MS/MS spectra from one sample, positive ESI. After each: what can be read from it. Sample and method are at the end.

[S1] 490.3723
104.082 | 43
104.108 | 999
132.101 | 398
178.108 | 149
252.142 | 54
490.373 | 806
Ion formula probably C26H52NO7+. A better scan would help confirm this. Retention time: 365 s.

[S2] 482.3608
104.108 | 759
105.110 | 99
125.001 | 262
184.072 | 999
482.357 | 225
Composition C24H53NO6P+; not identified further. A better scan would help confirm this. Retention time: 368 s.

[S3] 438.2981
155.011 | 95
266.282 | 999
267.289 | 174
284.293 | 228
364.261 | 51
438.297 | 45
Ion formula probably C21H45NO6P+. A better scan would help confirm this. Retention time: 368 s.

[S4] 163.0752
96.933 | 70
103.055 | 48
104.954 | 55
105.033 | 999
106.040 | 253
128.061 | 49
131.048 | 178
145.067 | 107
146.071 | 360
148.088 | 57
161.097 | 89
Composition C10H11O2+; not identified further. A better scan would help confirm this. Confidence 0.97. Retention time: 372 s.
Chance of each structure for C10H10O2 [M+H]+: 43% Allyl benzoate, C=CCOC(=O)c1ccccc1; 16% Benzoylacetone, CC(=O)CC(=O)c1ccccc1; 41% none of these
Peak assignments: m/z 105.033 C7H5O+ (loss of C3H6O)

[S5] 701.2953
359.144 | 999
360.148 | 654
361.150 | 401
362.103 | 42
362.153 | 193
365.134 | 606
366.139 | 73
Candidate ion formulas, none certain: C39H40F3N4O5+, score 0.59. If right, neutral C39H39F3N4O5, [M+H]+. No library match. Retention time: 381 s.

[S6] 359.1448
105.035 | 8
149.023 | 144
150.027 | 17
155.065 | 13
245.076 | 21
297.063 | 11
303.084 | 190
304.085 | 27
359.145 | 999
Candidate ion formulas, none certain: C15H23N2O8+, score 0.20. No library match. Retention time: 381 s.

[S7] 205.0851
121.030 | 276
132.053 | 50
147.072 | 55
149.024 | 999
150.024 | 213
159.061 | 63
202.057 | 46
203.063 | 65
[M+H-H2O]+ of C12H14O4, probably Monobutyl phthalate, CCCCOC(=O)c1ccccc1C(=O)O. Class: Benzene and substituted derivatives. A better scan would help confirm this. Confidence 0.71. Retention time: 382 s.
Chance of each structure for C12H14O4 [M+H-H2O]+: 71% Monobutyl phthalate, CCCCOC(=O)c1ccccc1C(=O)O; 29% none of these
Peak assignments: m/z 149.024 C8H5O3+ (*C(=O)c1ccccc1C(=O)O)

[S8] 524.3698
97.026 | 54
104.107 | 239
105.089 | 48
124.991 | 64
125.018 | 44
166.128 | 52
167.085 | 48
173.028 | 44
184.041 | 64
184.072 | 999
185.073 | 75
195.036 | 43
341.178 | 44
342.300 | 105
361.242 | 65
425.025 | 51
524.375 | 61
Composition C26H55NO7P+; not identified further. A better scan would help confirm this. Retention time: 394 s.

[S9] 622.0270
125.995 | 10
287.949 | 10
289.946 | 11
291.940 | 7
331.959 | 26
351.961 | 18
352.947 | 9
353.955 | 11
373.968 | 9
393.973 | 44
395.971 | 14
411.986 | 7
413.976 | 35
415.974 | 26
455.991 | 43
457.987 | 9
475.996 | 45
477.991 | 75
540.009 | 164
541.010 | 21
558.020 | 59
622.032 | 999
Candidate ion formulas, none certain: C15H22NNaO22P+, score 0.10. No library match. Retention time: 410 s.

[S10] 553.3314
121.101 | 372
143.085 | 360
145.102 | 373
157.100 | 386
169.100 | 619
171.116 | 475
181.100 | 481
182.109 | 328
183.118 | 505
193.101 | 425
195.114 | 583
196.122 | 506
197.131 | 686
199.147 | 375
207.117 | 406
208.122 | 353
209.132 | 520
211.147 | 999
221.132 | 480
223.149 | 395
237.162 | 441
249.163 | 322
Low-mass fragments fit 145.102 C11H13+, 143.085 C11H11+, 121.101 C9H13+. Formula: undetermined. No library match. Retention time: 421 s.

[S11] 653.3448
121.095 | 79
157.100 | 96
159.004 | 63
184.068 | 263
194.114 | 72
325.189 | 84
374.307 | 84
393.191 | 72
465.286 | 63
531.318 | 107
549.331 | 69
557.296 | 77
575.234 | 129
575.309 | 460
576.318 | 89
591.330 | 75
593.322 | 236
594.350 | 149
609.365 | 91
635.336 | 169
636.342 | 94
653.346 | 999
Ion formula probably C36H49N2O9+. Retention time: 425 s.

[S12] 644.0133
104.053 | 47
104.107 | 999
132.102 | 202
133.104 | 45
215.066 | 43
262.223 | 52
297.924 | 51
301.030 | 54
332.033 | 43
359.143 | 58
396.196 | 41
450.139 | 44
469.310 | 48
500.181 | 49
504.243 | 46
Low-mass fragments fit 132.102 C6H14NO2+, 104.107 C5H14NO+. Commonly read as 104.107 (choline), though other structures fit. Formula: undetermined. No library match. Retention time: 426 s.

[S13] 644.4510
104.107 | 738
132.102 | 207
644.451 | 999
Likely CCC=CCC=CCC=CCC=CCC=CCC=CCC=CCCCCCC(=O)OCC(O)COC(OCC[N+](C)(C)C)C(=O)[O-] or a close isomer (C38H61NO7, [M+H]+). Confidence 0.74. Retention time: 427 s.
Chance of each structure for C38H61NO7 [M+H]+: 74% CCC=CCC=CCC=CCC=CCC=CCC=CCC=CCCCCCC(=O)OCC(O)COC(OCC[N+](C)(C)C)C(=O)[O-]; 26% none of these
Peak assignments: m/z 644.451 C38H62NO7+ precursor; m/z 132.102 C6H14NO2+; m/z 104.107 C5H14NO+

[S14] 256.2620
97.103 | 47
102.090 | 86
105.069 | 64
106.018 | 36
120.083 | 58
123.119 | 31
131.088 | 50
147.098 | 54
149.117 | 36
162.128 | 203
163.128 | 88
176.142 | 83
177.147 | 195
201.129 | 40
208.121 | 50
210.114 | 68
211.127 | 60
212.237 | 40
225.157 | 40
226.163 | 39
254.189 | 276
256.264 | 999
Formula: undetermined. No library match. Retention time: 431 s.

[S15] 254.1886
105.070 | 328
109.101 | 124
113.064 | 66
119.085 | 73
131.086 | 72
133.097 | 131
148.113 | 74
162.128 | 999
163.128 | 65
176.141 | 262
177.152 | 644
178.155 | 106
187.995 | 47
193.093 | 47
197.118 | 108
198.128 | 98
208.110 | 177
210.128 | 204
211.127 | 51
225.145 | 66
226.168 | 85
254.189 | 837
Mass differences fit C6H6 to 176.141. Low-mass fragments fit 162.128 C11H16N+, 131.086 C10H11+, 119.085 C9H11+, 109.101 C8H13+, 105.070 C8H9+. Formula: undetermined. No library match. Retention time: 432 s.

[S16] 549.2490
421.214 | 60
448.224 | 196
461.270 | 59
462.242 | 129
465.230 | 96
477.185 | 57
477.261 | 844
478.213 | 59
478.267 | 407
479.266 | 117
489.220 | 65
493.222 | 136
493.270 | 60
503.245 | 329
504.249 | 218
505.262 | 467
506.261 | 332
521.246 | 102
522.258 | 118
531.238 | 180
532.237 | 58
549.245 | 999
Mass differences fit H2O to 531.238, CH2O2 to 503.245. Formula: undetermined. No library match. Retention time: 464 s.

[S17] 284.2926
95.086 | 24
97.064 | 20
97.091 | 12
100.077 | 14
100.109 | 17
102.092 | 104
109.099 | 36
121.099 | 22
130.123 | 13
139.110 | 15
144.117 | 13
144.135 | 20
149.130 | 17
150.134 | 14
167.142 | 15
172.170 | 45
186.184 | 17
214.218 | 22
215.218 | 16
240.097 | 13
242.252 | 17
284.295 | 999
Formula: undetermined. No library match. Retention time: 466 s.

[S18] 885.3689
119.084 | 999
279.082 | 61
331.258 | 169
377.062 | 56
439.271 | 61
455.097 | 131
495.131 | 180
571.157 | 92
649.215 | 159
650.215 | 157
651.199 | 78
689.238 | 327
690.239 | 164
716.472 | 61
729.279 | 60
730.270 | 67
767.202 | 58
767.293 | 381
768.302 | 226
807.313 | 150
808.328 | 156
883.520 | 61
Ion formula probably C53H59O8P2+. Retention time: 498 s.

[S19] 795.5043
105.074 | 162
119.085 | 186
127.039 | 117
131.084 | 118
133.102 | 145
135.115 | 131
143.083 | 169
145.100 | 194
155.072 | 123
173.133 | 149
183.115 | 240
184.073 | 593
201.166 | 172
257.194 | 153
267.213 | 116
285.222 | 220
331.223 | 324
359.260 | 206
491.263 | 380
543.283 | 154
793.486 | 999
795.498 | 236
Low-mass fragments fit 173.133 C13H17+. Formula: undetermined. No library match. Retention time: 503 s.

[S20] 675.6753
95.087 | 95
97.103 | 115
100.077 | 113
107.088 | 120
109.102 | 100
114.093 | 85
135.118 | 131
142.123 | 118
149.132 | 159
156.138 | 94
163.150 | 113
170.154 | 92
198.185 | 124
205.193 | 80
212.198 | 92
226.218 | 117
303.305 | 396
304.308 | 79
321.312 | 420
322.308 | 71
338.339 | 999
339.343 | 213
Possibly a dimer of the ion at 338.339. Low-mass fragments fit 170.154 C10H20NO+, 156.138 C9H18NO+, 149.132 C11H17+, 142.123 C8H16NO+, 109.102 C8H13+. Formula: undetermined. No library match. Retention time: 506 s.

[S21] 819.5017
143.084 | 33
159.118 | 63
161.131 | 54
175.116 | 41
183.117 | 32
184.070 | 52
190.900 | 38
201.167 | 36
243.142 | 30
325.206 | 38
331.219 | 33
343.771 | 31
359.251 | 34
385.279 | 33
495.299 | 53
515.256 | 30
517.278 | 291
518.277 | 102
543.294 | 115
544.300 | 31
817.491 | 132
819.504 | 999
Ion formula probably C47H72NaO10+. Retention time: 510 s.

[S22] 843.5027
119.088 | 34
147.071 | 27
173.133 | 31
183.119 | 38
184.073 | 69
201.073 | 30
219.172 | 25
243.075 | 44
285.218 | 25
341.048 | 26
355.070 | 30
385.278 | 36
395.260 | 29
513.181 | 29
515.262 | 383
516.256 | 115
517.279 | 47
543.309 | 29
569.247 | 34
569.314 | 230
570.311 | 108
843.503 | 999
Low-mass fragments fit 173.133 C13H17+. Formula: undetermined. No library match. Retention time: 511 s.

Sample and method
Study organism: Coral
Instrument: Q Exactive
Dataset: Coral Organelles
